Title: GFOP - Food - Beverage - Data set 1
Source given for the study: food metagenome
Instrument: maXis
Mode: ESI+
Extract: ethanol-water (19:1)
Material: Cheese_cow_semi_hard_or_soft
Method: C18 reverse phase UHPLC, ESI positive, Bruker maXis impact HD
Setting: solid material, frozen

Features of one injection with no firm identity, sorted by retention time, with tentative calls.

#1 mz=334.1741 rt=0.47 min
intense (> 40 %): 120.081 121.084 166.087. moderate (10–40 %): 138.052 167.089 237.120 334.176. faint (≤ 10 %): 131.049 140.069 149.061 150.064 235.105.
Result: Likely Val-pro-pro, CC(C)C(N)C(=O)N1CCCC1C(=O)N1CCCC1C(=O)O or a close isomer (C15H25N3O4, [M+Na]+). Class: Polypeptides. A better scan would help confirm this.
Chance of each structure for C15H25N3O4 [M+Na]+: Val-pro-pro, CC(C)C(N)C(=O)N1CCCC1C(=O)N1CCCC1C(=O)O, p=0.71; not listed, p=0.29

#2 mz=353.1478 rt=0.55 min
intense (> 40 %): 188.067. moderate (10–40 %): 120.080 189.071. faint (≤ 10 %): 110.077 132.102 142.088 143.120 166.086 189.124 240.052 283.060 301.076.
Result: Composition C18H22N2NaO4+; not identified further. Another ion of the same compound would help confirm this.

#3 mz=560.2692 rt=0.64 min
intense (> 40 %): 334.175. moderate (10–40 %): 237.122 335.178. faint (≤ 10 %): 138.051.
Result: Ion C25H39N5NaO8+, likely [M+Na]+ of C25H39N5O8; structure open. Class: Polypeptides.
Chance of each structure for C25H39N5O8 [M+Na]+: CC(C)C(NC(=O)C1CCCN1C(=O)C1CCCN1C(=O)C(CCC(=O)O)NC(=O)C1CCCN1)C(=O)O (in silico), p=0.07; CC(C)C(NC(=O)C1CCCN1C(=O)C1CCCN1C(=O)C1CCCN1C(=O)C(N)CCC(=O)O)C(=O)O (in silico), p=0.06; not listed, p=0.87
